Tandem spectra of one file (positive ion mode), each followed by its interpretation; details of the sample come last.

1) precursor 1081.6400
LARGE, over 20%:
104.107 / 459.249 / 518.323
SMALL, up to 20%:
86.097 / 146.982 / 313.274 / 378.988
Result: Low-mass fragments fit 104.107 C5H14NO+, 86.097 C5H12N+. Commonly read as 104.107 (choline), 86.097 (leucine or isoleucine immonium), though other structures fit. Elutes at 6.2 min.

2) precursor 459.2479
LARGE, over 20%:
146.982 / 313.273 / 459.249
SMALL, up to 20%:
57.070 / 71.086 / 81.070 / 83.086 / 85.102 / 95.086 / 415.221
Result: Ion formula probably C21H41NaO7P+. Class: Glycerophospholipids. Confidence 0.59. Elutes at 6.2 min.
Ranked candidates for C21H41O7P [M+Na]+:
- 0.12 CCCCCCCCCCCCCCCC(=O)OCC(O)COP1(=O)OCCO1 (in silico)
- 0.88 something else

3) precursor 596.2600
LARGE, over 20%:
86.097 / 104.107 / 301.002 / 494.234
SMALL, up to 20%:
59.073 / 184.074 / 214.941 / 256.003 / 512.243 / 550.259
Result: Low-mass fragments fit 104.107 C5H14NO+, 86.097 C5H12N+. Commonly read as 104.107 (choline), though other structures fit. Elutes at 6.2 min.

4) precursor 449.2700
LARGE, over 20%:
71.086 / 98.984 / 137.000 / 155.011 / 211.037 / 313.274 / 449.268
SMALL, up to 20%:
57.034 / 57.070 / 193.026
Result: Low-mass fragments fit 71.086 C5H11+, 57.070 C4H9+, 57.034 C3H5O+. Elutes at 6.4 min.

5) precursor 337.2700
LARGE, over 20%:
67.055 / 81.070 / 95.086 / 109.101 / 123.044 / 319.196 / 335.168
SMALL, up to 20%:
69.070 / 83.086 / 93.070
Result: Low-mass fragments fit 123.044 C7H7O2+, 109.101 C8H13+, 95.086 C7H11+, 93.070 C7H9+, 83.086 C6H11+, 81.070 C6H9+, 69.070 C5H9+, 67.055 C5H7+. Elutes at 6.4 min.

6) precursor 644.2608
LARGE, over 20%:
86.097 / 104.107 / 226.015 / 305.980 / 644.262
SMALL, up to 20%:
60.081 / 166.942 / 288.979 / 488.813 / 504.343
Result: Low-mass fragments fit 104.107 C5H14NO+, 86.097 C5H12N+, 60.081 C3H10N+. Commonly read as 104.107 (choline), 86.097 (leucine or isoleucine immonium), though other structures fit. Elutes at 6.4 min.

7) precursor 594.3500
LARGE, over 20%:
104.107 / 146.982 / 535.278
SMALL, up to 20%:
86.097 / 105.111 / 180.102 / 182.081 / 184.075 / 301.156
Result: A weak lead: LPC 22:4, C30H54NO7P, [M+Na]+. Confidence 0.62. Elutes at 6.4 min.

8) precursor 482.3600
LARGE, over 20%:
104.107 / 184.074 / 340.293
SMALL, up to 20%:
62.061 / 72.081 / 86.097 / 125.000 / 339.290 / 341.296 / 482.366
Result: A weak lead: LPC O-16:0, C24H52NO6P, [M+H]+. Confidence 0.57. Elutes at 6.3 min.

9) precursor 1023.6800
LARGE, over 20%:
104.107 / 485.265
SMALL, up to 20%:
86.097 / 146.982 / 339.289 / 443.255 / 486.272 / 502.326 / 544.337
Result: Low-mass fragments fit 104.107 C5H14NO+, 86.097 C5H12N+. Commonly read as 104.107 (choline), 86.097 (leucine or isoleucine immonium), though other structures fit. Elutes at 6.4 min.

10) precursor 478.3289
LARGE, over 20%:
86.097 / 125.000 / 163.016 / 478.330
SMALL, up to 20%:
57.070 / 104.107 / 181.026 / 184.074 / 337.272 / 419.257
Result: Probably LPC 16:0, C24H50NO7P, as [M+H-H2O]+. Confidence 0.73. Elutes at 6.1 min.

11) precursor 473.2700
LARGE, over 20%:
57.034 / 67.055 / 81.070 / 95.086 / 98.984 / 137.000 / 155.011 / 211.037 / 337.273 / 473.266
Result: Low-mass fragments fit 95.086 C7H11+, 81.070 C6H9+, 67.055 C5H7+, 57.034 C3H5O+. Elutes at 6.3 min.

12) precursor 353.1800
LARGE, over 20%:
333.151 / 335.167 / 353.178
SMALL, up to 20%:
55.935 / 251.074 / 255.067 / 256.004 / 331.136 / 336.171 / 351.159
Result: Candidate ion formulas, none certain: C19H29O4S+, score 0.19. Elutes at 6.3 min.

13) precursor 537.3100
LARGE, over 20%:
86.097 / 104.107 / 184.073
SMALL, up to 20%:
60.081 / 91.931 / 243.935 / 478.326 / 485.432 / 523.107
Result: Low-mass fragments fit 104.107 C5H14NO+, 86.097 C5H12N+. Commonly read as 104.107 (choline), though other structures fit. Elutes at 6.4 min.

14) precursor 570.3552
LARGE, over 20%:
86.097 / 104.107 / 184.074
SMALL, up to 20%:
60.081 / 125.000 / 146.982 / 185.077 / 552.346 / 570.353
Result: The ion is C30H53NO7P+. Class: Glycerophospholipids. Confidence 1.00. Elutes at 6.1 min.

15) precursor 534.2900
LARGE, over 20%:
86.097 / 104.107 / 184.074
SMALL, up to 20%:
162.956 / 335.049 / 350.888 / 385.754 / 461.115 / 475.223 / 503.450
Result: Candidate ion formulas, none certain: C25H44NO11+, score 0.33. Low-mass fragments fit 104.107 C5H14NO+, 86.097 C5H12N+. Commonly read as 104.107 (choline), though other structures fit. Elutes at 6.1 min.

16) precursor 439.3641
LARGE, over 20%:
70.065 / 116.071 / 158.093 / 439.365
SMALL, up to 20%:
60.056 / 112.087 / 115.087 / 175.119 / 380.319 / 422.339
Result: A weak lead: FA 18:1 amide of arginine, C24H46N4O3, [M+H]+. Confidence 0.53. Elutes at 6.1 min.

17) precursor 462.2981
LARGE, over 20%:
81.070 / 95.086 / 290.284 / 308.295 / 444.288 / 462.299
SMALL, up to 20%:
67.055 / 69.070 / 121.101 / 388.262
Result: Probably LPE O-18:3, C23H44NO6P, as [M+H]+. Confidence 0.85. Elutes at 6.1 min.

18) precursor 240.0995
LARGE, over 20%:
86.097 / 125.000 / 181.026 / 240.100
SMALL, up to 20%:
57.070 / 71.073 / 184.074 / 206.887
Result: [M]+ of C8H19NO5P; a weak lead is C[N+](C)(C)CCOP(=O)(O)OCCC=O or something close to it. Class: Organic phosphoric acids and derivatives. Confidence 0.50. Elutes at 6.4 min.
Ranked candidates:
- 0.30 Glycero-3-phosphocholine, C[N+](C)(C)CCOP(=O)([O-])OCC(O)CO as [M+H-H2O]+
- 0.21 C[N+](C)(C)CCOP(=O)(O)OCCC=O as [M]+
- 0.06 C[N+](C)(C)CCOP(=O)([O-])OCC1CO1 as [M+H]+
- 0.06 2-oxopropyl 2-(trimethylazaniumyl)ethyl phosphate, CC(=O)COP(=O)([O-])OCC[N+](C)(C)C as [M]+
- 0.37 something else

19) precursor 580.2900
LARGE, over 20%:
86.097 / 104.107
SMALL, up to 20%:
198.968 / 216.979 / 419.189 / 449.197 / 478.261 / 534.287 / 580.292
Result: Candidate ion formulas, none certain: C28H47NNaO8S+, score 0.25. Low-mass fragments fit 104.107 C5H14NO+, 86.097 C5H12N+. Commonly read as 104.107 (choline), 86.097 (leucine or isoleucine immonium), though other structures fit. Elutes at 6.2 min.

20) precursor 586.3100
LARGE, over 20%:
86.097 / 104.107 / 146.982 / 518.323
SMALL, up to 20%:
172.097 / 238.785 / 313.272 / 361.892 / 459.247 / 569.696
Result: Low-mass fragments fit 172.097 C8H14NO3+, 104.107 C5H14NO+, 86.097 C5H12N+. Commonly read as 104.107 (choline), 86.097 (leucine or isoleucine immonium), though other structures fit. Elutes at 6.1 min.

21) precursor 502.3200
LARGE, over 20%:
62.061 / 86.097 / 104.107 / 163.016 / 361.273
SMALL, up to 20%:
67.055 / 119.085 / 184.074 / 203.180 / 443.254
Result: Ion formula probably C22H48NO11+. The call may need more than this one scan. Confidence 0.53. Elutes at 6.0 min.

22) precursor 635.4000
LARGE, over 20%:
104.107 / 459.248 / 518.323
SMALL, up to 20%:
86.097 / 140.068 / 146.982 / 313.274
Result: Low-mass fragments fit 104.107 C5H14NO+, 86.097 C5H12N+. Commonly read as 104.107 (choline), though other structures fit. Elutes at 6.2 min.

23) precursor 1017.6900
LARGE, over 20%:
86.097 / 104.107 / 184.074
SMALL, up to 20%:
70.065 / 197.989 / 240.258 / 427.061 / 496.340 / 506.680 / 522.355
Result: Low-mass fragments fit 104.107 C5H14NO+, 86.097 C5H12N+, 70.065 C4H8N+. Commonly read as 104.107 (choline), though other structures fit. Elutes at 6.3 min.

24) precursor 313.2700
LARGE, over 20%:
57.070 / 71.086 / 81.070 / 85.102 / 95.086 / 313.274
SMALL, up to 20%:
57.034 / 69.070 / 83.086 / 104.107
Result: Low-mass fragments fit 104.107 C5H14NO+, 95.086 C7H11+, 85.102 C6H13+, 83.086 C6H11+, 81.070 C6H9+, 71.086 C5H11+, 57.070 C4H9+, 57.034 C3H5O+. Commonly read as 104.107 (choline), though other structures fit. Elutes at 6.0 min.

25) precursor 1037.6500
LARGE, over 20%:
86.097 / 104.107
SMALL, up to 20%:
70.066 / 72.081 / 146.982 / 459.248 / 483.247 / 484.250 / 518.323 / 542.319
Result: A weak lead: LPC 17:1 or its isomer PC O-17:1, C25H50NO7P, [2M+Na]+. Another ion of the same compound would help confirm this. Confidence 0.58. Elutes at 6.1 min.

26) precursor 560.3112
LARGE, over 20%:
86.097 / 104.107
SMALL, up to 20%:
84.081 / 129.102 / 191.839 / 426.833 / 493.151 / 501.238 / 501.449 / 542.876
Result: Probably LPC 18:1, C26H52NO7P, as [M+K]+. Confidence 0.88. Elutes at 6.4 min.

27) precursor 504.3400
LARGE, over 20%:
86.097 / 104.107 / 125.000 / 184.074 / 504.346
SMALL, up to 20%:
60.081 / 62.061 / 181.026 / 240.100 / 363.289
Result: A weak lead: LPC O-16:0, C24H52NO6P, [M+Na]+. This scan alone may not settle the call. Confidence 0.61. Elutes at 6.2 min.

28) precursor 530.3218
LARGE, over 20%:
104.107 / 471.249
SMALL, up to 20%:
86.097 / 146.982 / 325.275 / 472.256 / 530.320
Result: A weak lead: LPC 17:1, C25H50NO7P, [M+Na]+. Confidence 0.66. Elutes at 6.1 min.

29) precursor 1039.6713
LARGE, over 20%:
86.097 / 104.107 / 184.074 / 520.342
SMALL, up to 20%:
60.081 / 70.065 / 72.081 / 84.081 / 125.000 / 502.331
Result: Ion formula probably C52H101N2O14P2+. Confidence 0.80. Elutes at 6.0 min.

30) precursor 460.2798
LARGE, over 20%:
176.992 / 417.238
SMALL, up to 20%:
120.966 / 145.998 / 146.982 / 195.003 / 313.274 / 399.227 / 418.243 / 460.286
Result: A weak lead: LPE O-16:1, C21H44NO6P, [M+Na]+. Confidence 0.54. Elutes at 6.3 min.

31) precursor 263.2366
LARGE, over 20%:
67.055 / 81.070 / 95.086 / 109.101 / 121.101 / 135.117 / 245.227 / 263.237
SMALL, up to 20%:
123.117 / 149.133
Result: The ion is C18H31O+. Class: Fatty Acyls. Confidence 1.00. Elutes at 6.3 min.

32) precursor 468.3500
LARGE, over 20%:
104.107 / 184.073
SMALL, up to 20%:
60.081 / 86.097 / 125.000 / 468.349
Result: Low-mass fragments fit 104.107 C5H14NO+, 86.097 C5H12N+. Commonly read as 104.107 (choline), though other structures fit. Elutes at 6.0 min.

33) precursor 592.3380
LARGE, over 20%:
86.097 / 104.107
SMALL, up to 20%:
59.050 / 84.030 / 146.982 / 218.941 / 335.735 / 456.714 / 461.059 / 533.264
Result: Probably LPC 22:5, C30H52NO7P, as [M+Na]+. Confidence 0.87. Elutes at 6.1 min.

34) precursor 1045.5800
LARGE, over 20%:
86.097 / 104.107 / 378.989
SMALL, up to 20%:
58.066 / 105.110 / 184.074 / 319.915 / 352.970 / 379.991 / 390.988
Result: Low-mass fragments fit 104.107 C5H14NO+, 86.097 C5H12N+. Commonly read as 104.107 (choline), though other structures fit. Elutes at 6.2 min.

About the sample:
Sample origin: Mus musculus
Mass spectrometer: Q Exactive
Study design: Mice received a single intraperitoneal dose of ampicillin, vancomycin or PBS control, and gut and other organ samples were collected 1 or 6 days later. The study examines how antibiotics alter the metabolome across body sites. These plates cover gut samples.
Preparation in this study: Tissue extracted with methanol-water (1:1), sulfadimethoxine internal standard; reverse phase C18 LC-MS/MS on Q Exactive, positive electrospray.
Extract: methanol-water (1:1)
Material: caecum
Method: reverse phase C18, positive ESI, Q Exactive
Data set: ABX 3D Mouse Plates 1-16
Accession: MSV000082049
